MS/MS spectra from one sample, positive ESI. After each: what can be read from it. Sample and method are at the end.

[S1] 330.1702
strong (>30%): 91.054 [C7H7+] 105.069 [C8H9+] 107.050 [C7H7O+] 121.066 [C8H9O+] 133.065 [C9H9O+] 163.074 189.089 277.210
medium (5-30%): 55.057 67.054 [C5H7+] 77.041 79.055 81.069 93.070 [C7H9+] 95.085 [C7H11+] 98.986 99.079 103.053 107.087 115.056 117.072 119.049 [C8H7O+] 119.084 128.061 129.068 131.046 131.084 145.064 147.081 [C10H11O+] 157.089 [C11H11N+•] 159.078 161.134 177.093 181.060 207.096 330.166
Annotation: Best ion formula, uncertain: C19H24NO4+. Another ion of the same compound would help confirm this. Observed at 370 s.

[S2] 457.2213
strong (>30%): 203.108 [C13H15O2+] 205.125 233.083 [C13H13O4+] 327.087 [C18H15O6+] 383.150 [C22H23O6+]
medium (5-30%): 121.067 133.063 137.060 [C8H9O2+] 149.062 151.036 151.074 177.056 191.033 [C10H7O4+] 204.116 207.104 219.065 [C12H11O4+] 245.084 295.057 297.068 345.098 [C18H17O7+] 411.157 439.210 [C26H31O6+] 439.336 457.227 [C26H33O7+ (precursor)]
weak (<5%): 107.049 [C7H7O+] 119.049 [C8H7O+] 383.110
Annotation: Best ion formula, uncertain: C26H33O7+. Another ion of the same compound would help confirm this. Observed at 370 s.

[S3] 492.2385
strong (>30%): 107.049 [C7H7O+] 163.076 [C10H11O2+] 492.237 [C29H34NO6+ (precursor)]
medium (5-30%): 105.070 [C8H9+] 121.065 [C8H9O+] 133.066 145.066 147.080 [C10H11O+] 159.081 [C11H11O+] 189.092 [C12H13O2+] 249.096 265.122 [C18H17O2+] 267.099 295.127 325.143 [C20H21O4+] 339.159 [C21H23O4+] 457.198 475.206
weak (<5%): 91.055 [C7H7+] 117.070 [C9H9+] 119.048 [C8H7O+] 131.049 [C9H7O+] 131.087 [C10H11+] 177.090 207.105 237.091 [C16H13O2+] 239.113 251.105 263.109 277.117 295.145 307.130 351.158 [C22H23O4+] 457.220
Annotation: Ion C29H34NO6+, likely [M+NH4]+ of C29H30O6; structure open. Observed at 370 s.
Chance of each structure for C29H30O6 [M+NH4]+: 9% c1ccc(OCC2CO2)c(Cc2cccc(Cc3ccccc3OCC3CO3)c2OCC2CO2)c1; 6% CC(c1ccc(OCC2CO2)cc1)(c1ccc(OCC2CO2)cc1)c1ccc(OCC2CO2)cc1; 4% c1cc(OCC2CO2)ccc1Cc1ccc(Cc2ccc(OCC3CO3)cc2)c(OCC2CO2)c1; 81% not listed

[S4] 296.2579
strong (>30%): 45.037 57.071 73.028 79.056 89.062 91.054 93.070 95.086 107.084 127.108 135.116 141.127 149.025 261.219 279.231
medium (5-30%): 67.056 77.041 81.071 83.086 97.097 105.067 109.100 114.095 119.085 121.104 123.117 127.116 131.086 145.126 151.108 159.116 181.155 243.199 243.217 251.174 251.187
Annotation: Ion formula C18H34NO2+; adduct and structure open. A better scan would help confirm this. Observed at 371 s.

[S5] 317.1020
strong (>30%): 149.060 [C9H9O2+] 179.070 [C10H11O3+] 207.065 [C11H11O4+]
medium (5-30%): 77.040 78.044 91.053 106.040 119.049 [C8H7O+] 121.065 [C8H9O+] 123.082 151.076 [C9H11O2+] 241.052 282.208
weak (<5%): 95.084
Annotation: Ion C17H17O6+, likely [M+H]+ of C17H16O6; structure open. Observed at 372 s.

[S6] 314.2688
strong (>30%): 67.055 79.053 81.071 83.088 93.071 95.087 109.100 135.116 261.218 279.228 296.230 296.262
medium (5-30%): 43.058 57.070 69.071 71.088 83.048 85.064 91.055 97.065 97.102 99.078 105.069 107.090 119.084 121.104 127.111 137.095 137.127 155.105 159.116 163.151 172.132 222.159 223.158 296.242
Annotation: Ion formula C18H36NO3+; adduct and structure open. A better scan would help confirm this. Observed at 372 s.

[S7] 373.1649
strong (>30%): 149.059 [C9H9O2+] 179.070 [C10H11O3+] 207.065 [C11H11O4+]
medium (5-30%): 121.065 [C8H9O+] 151.075 [C9H11O2+] 317.101 [C17H17O6+]
weak (<5%): 91.054 [C7H7+]
Annotation: Ion C21H25O6+, likely [M+H]+ of C21H24O6; structure open. Observed at 372 s.
Chance of each structure for C21H24O6 [M+H]+: 16% Licoriphenone, COc1cc(O)c(CC(=O)c2ccc(O)cc2O)c(OC)c1CC=C(C)C; 84% not listed

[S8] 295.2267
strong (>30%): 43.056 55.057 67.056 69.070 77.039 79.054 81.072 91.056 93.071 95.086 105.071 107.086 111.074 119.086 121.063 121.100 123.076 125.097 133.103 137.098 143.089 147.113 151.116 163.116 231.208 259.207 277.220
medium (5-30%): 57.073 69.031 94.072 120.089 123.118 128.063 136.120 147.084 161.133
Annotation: Losses from the precursor: 2 H2O to 259.207. By mass alone: 161.133 C12H17+, 125.097 C8H13O+, 123.118 C9H15+, 119.086 C9H11+, 107.086 C8H11+, 105.071 C8H9+, 95.086 C7H11+, 93.071 C7H9+, 79.054 C6H7+, 77.039 C6H5+, 69.070 C5H9+. No formula scored well. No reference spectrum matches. Observed at 373 s.

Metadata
Source given for the study: unidentified soil organisms
Acquired on: TripleTOF 5600
Sample metadata: material: soil; method: positive mode, TripleTOF 5600
Project: Nitrogen deposition soil samples
Repository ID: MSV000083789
